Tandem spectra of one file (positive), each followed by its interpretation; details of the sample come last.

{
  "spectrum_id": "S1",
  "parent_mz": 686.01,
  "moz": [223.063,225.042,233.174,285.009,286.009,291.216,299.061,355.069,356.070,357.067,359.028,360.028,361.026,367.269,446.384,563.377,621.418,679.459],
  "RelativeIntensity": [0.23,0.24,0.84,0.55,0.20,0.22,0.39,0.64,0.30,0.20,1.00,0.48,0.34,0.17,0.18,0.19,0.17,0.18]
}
Likely siloxane background ion. Retention 78.0 min.

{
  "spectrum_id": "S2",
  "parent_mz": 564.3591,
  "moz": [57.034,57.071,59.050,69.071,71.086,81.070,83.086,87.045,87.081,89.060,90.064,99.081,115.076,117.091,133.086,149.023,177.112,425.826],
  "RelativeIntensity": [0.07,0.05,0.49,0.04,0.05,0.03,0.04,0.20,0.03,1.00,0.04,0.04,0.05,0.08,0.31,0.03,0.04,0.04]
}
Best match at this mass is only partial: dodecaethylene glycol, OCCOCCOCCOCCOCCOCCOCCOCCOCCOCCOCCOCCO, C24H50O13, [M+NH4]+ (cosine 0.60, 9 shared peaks). No confident formula. Fragments with one fitting formula: 117.091 C6H13O2+, 89.060 C4H9O2+, 87.045 C4H7O2+, 71.086 C5H11+, 59.050 C3H7O+, 57.034 C3H5O+. Often a marker: 89.060 (polyethylene glycol unit); isomers are possible. Retention 78.0 min.

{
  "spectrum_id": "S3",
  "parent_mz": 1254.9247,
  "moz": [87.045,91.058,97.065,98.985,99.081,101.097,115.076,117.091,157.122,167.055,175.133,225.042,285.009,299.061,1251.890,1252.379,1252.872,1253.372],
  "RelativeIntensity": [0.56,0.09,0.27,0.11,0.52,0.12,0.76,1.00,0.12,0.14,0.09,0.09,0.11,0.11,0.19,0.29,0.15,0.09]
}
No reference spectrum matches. No confident formula. Fragments with one fitting formula: 117.091 C6H13O2+, 115.076 C6H11O2+, 101.097 C6H13O+, 99.081 C6H11O+, 97.065 C6H9O+, 87.045 C4H7O2+. Retention 78.0 min.

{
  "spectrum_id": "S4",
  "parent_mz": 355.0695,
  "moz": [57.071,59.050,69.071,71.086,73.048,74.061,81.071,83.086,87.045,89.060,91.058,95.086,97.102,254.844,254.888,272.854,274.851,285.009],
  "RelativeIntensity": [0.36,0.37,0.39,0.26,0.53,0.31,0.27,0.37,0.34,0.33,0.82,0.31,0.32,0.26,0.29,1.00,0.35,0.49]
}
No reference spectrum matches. No confident formula. Fragments with one fitting formula: 97.102 C7H13+, 95.086 C7H11+, 89.060 C4H9O2+, 87.045 C4H7O2+, 83.086 C6H11+, 81.071 C6H9+, 74.061 C3H8NO+, 71.086 C5H11+, 69.071 C5H9+, 59.050 C3H7O+, 57.071 C4H9+. Often a marker: 89.060 (polyethylene glycol unit); isomers are possible. Retention 78.0 min.

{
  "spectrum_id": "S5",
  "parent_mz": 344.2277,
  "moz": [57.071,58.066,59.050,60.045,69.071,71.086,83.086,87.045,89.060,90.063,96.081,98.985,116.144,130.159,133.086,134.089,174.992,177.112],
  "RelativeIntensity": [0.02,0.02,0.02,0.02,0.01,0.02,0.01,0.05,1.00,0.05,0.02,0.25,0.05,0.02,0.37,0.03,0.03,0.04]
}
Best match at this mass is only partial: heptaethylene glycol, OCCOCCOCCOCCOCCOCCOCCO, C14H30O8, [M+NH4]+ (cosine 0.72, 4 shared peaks). No confident formula. Fragments with one fitting formula: 89.060 C4H9O2+. Often a marker: 89.060 (polyethylene glycol unit); isomers are possible. Retention 78.0 min.

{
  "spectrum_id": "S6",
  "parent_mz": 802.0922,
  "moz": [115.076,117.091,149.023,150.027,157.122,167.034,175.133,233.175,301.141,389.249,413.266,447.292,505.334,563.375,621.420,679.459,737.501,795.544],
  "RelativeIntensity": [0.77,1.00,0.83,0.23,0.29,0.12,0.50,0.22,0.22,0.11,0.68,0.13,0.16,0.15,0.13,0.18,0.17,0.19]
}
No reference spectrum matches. No confident formula. Fragments with one fitting formula: 117.091 C6H13O2+, 115.076 C6H11O2+. Retention 78.0 min.

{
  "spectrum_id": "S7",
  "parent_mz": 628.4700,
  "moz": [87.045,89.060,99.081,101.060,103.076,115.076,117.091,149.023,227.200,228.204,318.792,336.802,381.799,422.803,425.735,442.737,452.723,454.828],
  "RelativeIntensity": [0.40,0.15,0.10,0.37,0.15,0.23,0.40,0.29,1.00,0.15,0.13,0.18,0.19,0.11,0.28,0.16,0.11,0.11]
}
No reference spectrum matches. No confident formula. Fragments with one fitting formula: 117.091 C6H13O2+, 115.076 C6H11O2+, 103.076 C5H11O2+, 101.060 C5H9O2+, 99.081 C6H11O+, 89.060 C4H9O2+, 87.045 C4H7O2+. Often a marker: 89.060 (polyethylene glycol unit); isomers are possible. Retention 78.1 min.

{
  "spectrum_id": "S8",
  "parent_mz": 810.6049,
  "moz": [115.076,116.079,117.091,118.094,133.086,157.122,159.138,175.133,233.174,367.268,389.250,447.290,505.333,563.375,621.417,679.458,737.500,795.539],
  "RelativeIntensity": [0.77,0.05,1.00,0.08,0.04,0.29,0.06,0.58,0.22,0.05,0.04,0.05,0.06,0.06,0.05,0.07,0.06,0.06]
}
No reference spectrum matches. No confident formula. Fragments with one fitting formula: 117.091 C6H13O2+, 115.076 C6H11O2+. Retention 78.1 min.

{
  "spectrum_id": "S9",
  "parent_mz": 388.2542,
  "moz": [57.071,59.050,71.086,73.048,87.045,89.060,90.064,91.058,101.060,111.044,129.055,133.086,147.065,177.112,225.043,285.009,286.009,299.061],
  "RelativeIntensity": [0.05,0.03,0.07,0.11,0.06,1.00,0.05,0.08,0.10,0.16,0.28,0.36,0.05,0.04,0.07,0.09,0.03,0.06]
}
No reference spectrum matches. No confident formula. Fragments with one fitting formula: 111.044 C6H7O2+, 101.060 C5H9O2+, 89.060 C4H9O2+, 87.045 C4H7O2+, 71.086 C5H11+, 57.071 C4H9+. Often a marker: 89.060 (polyethylene glycol unit); isomers are possible. Retention 78.1 min.

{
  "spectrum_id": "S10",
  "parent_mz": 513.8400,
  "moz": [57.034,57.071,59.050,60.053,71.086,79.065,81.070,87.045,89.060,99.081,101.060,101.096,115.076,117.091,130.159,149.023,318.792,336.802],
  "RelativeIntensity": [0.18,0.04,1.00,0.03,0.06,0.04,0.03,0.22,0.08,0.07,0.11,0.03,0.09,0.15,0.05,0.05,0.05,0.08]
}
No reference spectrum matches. No confident formula. Fragments with one fitting formula: 117.091 C6H13O2+, 115.076 C6H11O2+, 101.060 C5H9O2+, 99.081 C6H11O+, 89.060 C4H9O2+, 87.045 C4H7O2+, 71.086 C5H11+, 59.050 C3H7O+, 57.034 C3H5O+. Retention 78.1 min.

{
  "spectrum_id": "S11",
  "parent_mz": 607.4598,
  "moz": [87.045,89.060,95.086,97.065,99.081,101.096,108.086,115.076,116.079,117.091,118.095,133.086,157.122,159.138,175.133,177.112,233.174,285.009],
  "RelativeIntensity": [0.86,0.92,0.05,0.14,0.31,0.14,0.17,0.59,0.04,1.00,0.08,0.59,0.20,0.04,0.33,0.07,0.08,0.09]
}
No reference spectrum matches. No confident formula. Fragments with one fitting formula: 117.091 C6H13O2+, 115.076 C6H11O2+, 101.096 C6H13O+, 99.081 C6H11O+, 97.065 C6H9O+, 89.060 C4H9O2+, 87.045 C4H7O2+. Often a marker: 89.060 (polyethylene glycol unit); isomers are possible. Retention 78.1 min.

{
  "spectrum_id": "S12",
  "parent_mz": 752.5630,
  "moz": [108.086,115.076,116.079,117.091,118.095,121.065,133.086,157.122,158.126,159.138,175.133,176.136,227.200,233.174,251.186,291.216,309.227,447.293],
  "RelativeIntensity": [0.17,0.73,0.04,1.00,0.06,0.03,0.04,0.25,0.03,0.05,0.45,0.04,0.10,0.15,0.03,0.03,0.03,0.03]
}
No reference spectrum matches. No confident formula. Fragments with one fitting formula: 117.091 C6H13O2+, 115.076 C6H11O2+. Retention 78.1 min.

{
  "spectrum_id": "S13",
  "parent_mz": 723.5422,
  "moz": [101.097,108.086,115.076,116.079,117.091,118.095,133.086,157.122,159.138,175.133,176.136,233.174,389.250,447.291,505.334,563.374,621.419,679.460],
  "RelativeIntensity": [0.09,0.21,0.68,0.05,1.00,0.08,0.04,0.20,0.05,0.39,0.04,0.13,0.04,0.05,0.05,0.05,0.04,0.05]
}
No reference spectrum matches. No confident formula. Fragments with one fitting formula: 117.091 C6H13O2+, 115.076 C6H11O2+, 101.097 C6H13O+. Retention 78.1 min.

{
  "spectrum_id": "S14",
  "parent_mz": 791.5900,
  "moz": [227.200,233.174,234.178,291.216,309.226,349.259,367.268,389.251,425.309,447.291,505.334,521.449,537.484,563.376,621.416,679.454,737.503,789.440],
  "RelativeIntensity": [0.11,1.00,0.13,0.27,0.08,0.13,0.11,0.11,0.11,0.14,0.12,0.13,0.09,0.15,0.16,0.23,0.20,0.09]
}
Best ion formula, uncertain: C39H84NO14+. The selected precursor is its M+1 isotope peak. Retention 78.2 min.

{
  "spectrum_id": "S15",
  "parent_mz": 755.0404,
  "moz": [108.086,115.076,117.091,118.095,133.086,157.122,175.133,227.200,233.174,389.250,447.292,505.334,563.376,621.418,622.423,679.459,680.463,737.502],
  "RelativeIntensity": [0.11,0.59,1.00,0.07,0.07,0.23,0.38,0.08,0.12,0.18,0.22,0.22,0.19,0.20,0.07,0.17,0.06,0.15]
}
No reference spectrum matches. No confident formula. Fragments with one fitting formula: 117.091 C6H13O2+, 115.076 C6H11O2+. Retention 78.2 min.

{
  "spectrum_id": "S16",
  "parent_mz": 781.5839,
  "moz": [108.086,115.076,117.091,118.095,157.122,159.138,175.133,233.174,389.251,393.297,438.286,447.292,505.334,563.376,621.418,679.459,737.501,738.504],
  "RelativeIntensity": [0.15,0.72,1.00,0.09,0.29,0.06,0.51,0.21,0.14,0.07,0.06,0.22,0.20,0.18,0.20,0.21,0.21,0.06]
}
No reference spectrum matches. No confident formula. Fragments with one fitting formula: 117.091 C6H13O2+, 115.076 C6H11O2+. Retention 78.2 min.

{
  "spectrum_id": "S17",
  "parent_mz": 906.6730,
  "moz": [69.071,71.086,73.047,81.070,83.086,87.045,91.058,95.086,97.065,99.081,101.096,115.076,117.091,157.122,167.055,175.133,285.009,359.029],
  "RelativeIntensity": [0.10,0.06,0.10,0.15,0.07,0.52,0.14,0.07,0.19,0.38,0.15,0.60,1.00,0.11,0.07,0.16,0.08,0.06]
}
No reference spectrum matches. No confident formula. Fragments with one fitting formula: 117.091 C6H13O2+, 115.076 C6H11O2+, 101.096 C6H13O+, 99.081 C6H11O+, 97.065 C6H9O+, 95.086 C7H11+, 87.045 C4H7O2+, 83.086 C6H11+, 81.070 C6H9+, 71.086 C5H11+, 69.071 C5H9+. Retention 78.2 min.

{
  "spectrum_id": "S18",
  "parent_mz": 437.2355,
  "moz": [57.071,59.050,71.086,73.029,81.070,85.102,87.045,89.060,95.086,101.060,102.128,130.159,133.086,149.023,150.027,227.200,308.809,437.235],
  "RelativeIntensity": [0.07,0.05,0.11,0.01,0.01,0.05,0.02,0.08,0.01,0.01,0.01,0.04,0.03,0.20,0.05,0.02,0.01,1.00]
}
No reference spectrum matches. No confident formula. Fragments with one fitting formula: 133.086 C6H13O3+, 130.159 C8H20N+, 102.128 C6H16N+, 101.060 C5H9O2+, 95.086 C7H11+, 89.060 C4H9O2+, 87.045 C4H7O2+, 85.102 C6H13+, 81.070 C6H9+, 73.029 C3H5O2+, 71.086 C5H11+, 59.050 C3H7O+, 57.071 C4H9+. Often a marker: 89.060 (polyethylene glycol unit); isomers are possible. Retention 78.2 min.

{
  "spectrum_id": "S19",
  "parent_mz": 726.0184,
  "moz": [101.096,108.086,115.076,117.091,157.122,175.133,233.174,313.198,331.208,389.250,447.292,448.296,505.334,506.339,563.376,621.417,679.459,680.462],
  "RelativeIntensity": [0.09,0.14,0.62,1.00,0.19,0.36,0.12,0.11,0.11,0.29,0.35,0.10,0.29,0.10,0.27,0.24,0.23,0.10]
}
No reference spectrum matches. No confident formula. Fragments with one fitting formula: 117.091 C6H13O2+, 115.076 C6H11O2+, 101.096 C6H13O+. Retention 78.2 min.

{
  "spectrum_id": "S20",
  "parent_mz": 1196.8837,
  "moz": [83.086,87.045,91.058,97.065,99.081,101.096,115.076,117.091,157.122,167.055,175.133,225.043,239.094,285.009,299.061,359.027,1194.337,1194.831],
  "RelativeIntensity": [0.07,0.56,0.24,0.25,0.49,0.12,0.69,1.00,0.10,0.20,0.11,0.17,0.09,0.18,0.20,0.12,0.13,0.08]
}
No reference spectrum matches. No confident formula. Fragments with one fitting formula: 117.091 C6H13O2+, 115.076 C6H11O2+, 101.096 C6H13O+, 99.081 C6H11O+, 97.065 C6H9O+, 87.045 C4H7O2+, 83.086 C6H11+. Retention 78.3 min.

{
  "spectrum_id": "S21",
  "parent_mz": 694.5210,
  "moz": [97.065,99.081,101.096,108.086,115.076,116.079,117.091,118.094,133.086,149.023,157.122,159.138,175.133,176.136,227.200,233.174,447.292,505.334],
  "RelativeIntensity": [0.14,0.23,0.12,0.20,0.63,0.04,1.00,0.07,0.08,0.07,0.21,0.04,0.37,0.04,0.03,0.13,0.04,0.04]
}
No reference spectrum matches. No confident formula. Fragments with one fitting formula: 117.091 C6H13O2+, 115.076 C6H11O2+, 101.096 C6H13O+, 99.081 C6H11O+, 97.065 C6H9O+. Retention 78.3 min.

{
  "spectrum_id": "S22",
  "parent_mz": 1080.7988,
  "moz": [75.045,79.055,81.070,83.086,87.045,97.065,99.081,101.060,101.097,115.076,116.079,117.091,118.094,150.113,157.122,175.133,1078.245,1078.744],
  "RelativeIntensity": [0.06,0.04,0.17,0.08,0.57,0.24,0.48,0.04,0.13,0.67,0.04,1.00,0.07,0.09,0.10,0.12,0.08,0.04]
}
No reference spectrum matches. No confident formula. Fragments with one fitting formula: 150.113 C6H16NO3+, 117.091 C6H13O2+, 115.076 C6H11O2+, 101.097 C6H13O+, 99.081 C6H11O+, 97.065 C6H9O+, 87.045 C4H7O2+, 83.086 C6H11+, 81.070 C6H9+, 75.045 C3H7O2+. Retention 78.4 min.

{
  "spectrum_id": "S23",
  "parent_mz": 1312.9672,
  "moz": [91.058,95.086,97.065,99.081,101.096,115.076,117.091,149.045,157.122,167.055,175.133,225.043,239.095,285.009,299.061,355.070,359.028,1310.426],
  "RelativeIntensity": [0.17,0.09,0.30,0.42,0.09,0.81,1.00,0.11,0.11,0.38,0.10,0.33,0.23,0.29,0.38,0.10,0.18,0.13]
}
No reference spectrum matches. No confident formula. Fragments with one fitting formula: 117.091 C6H13O2+, 115.076 C6H11O2+, 101.096 C6H13O+, 99.081 C6H11O+, 97.065 C6H9O+, 95.086 C7H11+. Retention 78.4 min.

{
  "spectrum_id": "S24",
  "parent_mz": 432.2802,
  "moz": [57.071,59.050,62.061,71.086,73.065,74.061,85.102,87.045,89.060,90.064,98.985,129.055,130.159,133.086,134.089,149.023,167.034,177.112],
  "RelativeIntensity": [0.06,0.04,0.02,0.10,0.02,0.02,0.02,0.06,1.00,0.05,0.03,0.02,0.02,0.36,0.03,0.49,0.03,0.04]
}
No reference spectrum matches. No confident formula. Fragments with one fitting formula: 89.060 C4H9O2+, 87.045 C4H7O2+, 71.086 C5H11+, 57.071 C4H9+. Often a marker: 89.060 (polyethylene glycol unit); isomers are possible. Retention 78.4 min.

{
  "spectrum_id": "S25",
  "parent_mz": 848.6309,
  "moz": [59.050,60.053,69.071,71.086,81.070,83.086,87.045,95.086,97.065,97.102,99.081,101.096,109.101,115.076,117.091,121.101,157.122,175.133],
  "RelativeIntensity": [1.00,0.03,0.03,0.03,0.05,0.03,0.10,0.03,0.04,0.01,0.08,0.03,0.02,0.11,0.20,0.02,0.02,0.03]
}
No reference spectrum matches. No confident formula. Fragments with one fitting formula: 117.091 C6H13O2+, 115.076 C6H11O2+, 99.081 C6H11O+, 87.045 C4H7O2+, 59.050 C3H7O+. Retention 78.4 min.

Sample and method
Source: Theonella swinhoei
Mass spectrometer: Q Exactive
Preparation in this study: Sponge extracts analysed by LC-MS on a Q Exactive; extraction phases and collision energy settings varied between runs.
Project: Theonella swinhoei (white chemotype)
Accession: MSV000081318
